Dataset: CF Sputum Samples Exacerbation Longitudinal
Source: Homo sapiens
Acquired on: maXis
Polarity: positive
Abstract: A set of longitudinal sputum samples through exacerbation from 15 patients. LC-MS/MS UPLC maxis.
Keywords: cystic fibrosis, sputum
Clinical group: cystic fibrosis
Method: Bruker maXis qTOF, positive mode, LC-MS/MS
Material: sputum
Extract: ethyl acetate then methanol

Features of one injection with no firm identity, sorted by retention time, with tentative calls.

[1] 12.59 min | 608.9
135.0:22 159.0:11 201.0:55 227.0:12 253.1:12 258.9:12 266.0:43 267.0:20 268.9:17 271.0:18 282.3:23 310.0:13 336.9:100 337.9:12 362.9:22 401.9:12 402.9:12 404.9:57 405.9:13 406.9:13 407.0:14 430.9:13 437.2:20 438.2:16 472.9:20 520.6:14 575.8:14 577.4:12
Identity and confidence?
Likely inorganic or metal-containing ion.

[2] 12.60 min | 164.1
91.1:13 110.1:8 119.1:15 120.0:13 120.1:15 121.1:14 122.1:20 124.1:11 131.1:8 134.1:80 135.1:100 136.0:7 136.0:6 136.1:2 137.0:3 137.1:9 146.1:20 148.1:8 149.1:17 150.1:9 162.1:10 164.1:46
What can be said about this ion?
Likely formula C11H17N ([M+H]+, ion C11H18N+). A better scan would help confirm this.

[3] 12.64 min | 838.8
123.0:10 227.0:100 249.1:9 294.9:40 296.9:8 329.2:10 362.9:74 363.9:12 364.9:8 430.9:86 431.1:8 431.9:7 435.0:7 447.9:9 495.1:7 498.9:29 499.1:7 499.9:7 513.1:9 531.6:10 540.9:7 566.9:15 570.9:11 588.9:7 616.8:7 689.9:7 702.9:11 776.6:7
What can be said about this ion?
Likely salt cluster ion: C12H12O24Na13+. A better scan would help confirm this.

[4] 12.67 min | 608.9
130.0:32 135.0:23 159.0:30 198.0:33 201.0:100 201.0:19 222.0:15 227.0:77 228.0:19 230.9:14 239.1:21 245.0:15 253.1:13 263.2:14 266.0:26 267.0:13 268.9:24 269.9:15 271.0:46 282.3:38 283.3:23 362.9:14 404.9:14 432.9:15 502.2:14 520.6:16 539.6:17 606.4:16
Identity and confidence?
Likely inorganic or metal-containing ion.

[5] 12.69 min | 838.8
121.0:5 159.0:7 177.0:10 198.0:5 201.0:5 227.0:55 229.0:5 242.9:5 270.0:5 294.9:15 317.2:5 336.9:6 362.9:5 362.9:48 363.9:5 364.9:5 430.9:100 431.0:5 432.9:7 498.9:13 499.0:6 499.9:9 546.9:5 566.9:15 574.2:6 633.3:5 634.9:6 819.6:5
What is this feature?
Likely salt cluster ion: C12H12O24Na13+. A better scan would help confirm this.

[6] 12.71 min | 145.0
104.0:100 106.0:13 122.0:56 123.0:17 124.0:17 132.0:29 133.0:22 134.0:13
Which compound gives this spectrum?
Likely inorganic or metal-containing ion.

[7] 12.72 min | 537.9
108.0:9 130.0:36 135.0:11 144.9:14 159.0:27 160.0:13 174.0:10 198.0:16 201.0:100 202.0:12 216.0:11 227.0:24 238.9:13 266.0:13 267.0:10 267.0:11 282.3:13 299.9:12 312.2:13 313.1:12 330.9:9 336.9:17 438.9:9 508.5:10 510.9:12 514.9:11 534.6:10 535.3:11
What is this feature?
Likely inorganic or metal-containing ion.

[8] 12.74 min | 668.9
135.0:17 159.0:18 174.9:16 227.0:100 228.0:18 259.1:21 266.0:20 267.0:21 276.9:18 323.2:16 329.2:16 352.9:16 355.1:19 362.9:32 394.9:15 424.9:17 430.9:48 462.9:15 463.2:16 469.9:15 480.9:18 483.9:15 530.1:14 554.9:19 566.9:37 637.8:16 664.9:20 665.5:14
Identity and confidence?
Likely inorganic or metal-containing ion.

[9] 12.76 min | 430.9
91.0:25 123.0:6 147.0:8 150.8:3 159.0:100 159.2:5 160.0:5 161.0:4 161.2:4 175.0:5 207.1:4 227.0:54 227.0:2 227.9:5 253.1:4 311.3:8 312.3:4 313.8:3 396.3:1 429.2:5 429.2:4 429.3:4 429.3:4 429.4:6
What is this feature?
Likely inorganic or metal-containing ion.

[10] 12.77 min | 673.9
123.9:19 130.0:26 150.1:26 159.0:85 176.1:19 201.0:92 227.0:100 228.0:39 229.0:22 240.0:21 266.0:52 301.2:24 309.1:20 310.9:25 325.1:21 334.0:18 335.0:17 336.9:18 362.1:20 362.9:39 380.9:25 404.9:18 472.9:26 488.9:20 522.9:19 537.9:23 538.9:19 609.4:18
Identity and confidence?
Likely inorganic or metal-containing ion.

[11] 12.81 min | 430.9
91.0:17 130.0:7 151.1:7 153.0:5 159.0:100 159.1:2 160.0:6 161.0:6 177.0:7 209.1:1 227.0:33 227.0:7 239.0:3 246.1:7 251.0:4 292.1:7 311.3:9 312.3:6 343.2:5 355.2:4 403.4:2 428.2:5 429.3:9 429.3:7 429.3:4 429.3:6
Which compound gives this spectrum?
Likely inorganic or metal-containing ion.

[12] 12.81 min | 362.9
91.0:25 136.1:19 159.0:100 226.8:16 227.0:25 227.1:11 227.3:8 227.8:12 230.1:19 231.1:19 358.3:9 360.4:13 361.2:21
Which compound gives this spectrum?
Likely inorganic or metal-containing ion. A better scan would help confirm this.

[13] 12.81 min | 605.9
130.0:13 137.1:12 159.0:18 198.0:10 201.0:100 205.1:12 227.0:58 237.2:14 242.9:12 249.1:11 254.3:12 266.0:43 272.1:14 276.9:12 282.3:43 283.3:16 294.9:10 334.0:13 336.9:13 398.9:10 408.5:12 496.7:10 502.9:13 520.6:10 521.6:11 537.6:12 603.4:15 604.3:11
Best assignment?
Likely inorganic or metal-containing ion.

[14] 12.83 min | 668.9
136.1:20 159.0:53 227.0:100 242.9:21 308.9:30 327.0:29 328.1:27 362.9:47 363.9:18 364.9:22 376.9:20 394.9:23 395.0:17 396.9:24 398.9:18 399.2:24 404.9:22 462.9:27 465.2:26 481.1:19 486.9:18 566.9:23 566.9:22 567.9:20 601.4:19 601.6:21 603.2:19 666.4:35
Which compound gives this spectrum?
Likely inorganic or metal-containing ion.

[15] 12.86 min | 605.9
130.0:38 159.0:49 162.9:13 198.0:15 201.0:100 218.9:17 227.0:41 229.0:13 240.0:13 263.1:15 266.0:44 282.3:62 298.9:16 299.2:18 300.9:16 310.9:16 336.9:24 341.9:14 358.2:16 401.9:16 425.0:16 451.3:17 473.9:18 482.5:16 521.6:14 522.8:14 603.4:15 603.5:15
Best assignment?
Likely inorganic or metal-containing ion.

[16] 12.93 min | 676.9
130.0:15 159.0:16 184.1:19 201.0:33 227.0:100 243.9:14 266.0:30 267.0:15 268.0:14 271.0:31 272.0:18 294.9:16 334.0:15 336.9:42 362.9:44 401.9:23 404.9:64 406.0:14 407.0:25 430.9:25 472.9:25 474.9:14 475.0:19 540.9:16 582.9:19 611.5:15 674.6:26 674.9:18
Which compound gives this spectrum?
Likely inorganic or metal-containing ion.

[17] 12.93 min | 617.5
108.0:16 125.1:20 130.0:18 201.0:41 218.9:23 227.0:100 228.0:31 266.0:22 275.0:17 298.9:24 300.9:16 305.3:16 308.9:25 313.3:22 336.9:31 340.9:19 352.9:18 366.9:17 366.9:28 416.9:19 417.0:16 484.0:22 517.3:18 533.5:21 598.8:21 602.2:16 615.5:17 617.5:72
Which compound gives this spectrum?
Likely inorganic or metal-containing ion.

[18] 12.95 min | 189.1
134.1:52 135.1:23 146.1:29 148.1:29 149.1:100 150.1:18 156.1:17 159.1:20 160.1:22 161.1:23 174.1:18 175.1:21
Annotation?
Ion formula C12H17N2+; adduct and structure open.

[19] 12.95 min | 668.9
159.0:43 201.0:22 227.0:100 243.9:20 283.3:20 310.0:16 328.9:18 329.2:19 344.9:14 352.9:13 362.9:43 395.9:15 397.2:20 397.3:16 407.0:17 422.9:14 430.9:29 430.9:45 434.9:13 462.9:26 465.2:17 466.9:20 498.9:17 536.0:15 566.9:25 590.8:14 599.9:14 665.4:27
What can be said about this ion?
Likely inorganic or metal-containing ion.
